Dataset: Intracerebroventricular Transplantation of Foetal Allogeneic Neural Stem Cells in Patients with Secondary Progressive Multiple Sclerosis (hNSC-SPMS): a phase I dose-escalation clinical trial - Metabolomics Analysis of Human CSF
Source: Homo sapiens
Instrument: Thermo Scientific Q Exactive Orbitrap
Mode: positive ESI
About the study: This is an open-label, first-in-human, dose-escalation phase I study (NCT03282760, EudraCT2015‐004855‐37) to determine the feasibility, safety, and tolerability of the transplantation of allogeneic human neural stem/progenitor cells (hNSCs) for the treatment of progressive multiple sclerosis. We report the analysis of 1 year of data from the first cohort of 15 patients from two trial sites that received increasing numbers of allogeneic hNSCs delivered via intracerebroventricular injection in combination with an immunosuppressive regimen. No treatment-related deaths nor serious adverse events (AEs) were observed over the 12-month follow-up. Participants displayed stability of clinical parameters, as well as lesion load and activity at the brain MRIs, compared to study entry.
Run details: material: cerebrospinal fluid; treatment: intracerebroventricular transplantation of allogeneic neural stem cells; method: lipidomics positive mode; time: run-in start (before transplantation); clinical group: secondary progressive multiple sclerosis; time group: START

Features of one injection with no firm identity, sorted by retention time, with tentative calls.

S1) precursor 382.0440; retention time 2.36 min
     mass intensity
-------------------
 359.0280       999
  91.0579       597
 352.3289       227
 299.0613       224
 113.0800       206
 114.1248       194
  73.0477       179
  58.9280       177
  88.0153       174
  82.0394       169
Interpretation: Reads as siloxane background ion.

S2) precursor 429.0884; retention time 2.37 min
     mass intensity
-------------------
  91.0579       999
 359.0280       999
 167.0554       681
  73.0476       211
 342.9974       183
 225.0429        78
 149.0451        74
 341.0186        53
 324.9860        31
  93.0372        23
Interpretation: Reads as siloxane background ion.

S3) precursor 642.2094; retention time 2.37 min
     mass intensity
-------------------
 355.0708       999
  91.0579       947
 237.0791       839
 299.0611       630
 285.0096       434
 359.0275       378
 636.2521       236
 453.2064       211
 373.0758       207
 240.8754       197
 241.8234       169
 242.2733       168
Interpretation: Reads as siloxane background ion.

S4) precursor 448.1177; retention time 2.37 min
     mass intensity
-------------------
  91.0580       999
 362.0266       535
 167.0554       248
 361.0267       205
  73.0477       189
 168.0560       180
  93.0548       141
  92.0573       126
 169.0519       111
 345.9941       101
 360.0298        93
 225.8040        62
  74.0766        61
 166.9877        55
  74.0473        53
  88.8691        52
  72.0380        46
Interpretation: Reads as metal adduct ion.

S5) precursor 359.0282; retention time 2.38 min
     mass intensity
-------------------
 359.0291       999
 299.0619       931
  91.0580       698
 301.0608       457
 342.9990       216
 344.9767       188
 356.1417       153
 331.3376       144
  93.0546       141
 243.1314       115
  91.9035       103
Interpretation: Reads as siloxane background ion.

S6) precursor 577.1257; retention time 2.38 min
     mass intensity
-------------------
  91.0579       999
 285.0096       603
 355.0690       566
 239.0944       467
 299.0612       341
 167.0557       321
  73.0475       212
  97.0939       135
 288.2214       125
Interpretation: Reads as siloxane background ion.

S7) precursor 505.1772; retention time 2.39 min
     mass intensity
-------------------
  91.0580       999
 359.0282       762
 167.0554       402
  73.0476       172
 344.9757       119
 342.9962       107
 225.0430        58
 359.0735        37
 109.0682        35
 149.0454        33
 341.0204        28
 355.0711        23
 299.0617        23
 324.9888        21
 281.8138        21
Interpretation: Reads as siloxane background ion.

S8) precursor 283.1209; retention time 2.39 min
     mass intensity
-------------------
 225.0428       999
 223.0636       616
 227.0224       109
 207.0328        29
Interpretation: Reads as siloxane background ion.

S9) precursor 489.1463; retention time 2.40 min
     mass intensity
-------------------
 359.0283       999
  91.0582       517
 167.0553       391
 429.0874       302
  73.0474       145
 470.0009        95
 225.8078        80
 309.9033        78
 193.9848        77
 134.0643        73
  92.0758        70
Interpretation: Reads as siloxane background ion.

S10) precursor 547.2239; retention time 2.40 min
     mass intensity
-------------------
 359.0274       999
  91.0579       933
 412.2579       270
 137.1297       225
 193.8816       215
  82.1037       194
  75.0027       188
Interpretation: Reads as siloxane background ion. A better scan would help confirm this.

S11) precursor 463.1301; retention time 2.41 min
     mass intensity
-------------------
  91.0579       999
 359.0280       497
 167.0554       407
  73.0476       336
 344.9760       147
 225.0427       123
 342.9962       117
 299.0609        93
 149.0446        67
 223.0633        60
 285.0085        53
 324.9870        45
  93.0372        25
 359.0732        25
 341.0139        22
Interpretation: Fragment formulas: 149.0446 C6H10FOS+, 91.0579 C4H11S+. Best ion formula, uncertain: C23H22F3N2O3S+.

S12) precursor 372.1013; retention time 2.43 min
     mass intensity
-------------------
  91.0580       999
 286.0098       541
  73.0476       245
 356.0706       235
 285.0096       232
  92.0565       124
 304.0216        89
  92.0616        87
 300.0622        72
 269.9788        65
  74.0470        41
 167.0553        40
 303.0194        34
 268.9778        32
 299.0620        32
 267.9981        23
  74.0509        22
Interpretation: Tentative formulas, best first: C18H18N3O4S+ (score 0.31, explains 49%).

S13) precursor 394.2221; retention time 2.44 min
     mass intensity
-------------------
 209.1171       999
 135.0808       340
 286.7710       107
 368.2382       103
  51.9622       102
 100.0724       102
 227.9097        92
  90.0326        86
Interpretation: [M+NH4]+ of C21H28O6, probably Bisphenol A bis(2,3-dihydroxypropyl) ether, CC(C)(c1ccc(OCC(O)CO)cc1)c1ccc(OCC(O)CO)cc1. Likely class: Benzene and substituted derivatives.
Structure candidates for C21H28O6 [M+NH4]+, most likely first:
  Bisphenol A bis(2,3-dihydroxypropyl) ether, CC(C)(c1ccc(OCC(O)CO)cc1)c1ccc(OCC(O)CO)cc1 (85%)
  something else (15%)

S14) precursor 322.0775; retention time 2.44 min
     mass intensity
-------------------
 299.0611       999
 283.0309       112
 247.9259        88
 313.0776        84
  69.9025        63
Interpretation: Reads as siloxane background ion.

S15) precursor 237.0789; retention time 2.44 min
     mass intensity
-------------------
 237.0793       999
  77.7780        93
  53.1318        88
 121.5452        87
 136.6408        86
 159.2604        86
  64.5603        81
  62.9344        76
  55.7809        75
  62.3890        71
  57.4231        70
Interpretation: Reads as siloxane background ion. A better scan would help confirm this.

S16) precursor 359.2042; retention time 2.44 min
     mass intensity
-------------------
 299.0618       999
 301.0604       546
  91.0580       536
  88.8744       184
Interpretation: Best ion formula, uncertain: C21H28NO4+. What was isolated is the M+1 isotope of that ion. The spectrum may be mixed.

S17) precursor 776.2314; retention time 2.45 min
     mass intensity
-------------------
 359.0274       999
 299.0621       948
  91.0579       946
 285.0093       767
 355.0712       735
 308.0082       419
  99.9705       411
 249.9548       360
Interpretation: Reads as siloxane background ion.

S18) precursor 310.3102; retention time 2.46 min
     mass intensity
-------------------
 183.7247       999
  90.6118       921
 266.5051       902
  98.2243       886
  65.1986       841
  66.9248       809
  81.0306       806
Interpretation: Best ion formula, uncertain: C20H40NO+. A better scan would help confirm this. Much of the strong signal is not assigned to this ion.

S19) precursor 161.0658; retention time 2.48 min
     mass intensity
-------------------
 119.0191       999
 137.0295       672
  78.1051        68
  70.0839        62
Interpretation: Probably not a sample metabolite as such: magnesium adduct ion, MgC5H13O4+. A better scan would help confirm this.

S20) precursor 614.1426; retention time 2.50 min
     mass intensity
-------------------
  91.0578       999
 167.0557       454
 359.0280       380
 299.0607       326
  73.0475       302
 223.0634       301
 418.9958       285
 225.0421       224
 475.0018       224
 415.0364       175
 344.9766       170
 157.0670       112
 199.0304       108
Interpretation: Reads as siloxane background ion.

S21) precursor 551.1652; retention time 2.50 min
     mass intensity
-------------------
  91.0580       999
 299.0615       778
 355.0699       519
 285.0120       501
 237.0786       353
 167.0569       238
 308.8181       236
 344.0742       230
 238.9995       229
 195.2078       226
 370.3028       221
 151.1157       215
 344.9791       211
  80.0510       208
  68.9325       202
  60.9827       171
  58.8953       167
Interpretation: Reads as siloxane background ion.

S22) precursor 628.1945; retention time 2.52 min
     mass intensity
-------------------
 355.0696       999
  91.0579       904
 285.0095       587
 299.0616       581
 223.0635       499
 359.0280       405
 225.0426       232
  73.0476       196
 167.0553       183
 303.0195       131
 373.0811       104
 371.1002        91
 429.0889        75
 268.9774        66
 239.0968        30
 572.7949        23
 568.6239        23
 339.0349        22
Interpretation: Reads as siloxane background ion.

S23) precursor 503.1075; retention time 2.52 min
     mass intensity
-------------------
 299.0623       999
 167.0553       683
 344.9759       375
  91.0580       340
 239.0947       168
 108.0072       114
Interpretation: Reads as siloxane background ion.

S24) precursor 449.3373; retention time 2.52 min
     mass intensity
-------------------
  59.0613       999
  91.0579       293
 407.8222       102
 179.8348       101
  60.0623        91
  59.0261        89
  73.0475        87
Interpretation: Best ion formula, uncertain: C26H45N2O4+.

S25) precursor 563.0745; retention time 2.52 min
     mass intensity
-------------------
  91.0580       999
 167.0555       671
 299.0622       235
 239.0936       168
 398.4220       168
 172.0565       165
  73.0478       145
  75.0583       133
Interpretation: Reads as siloxane background ion.
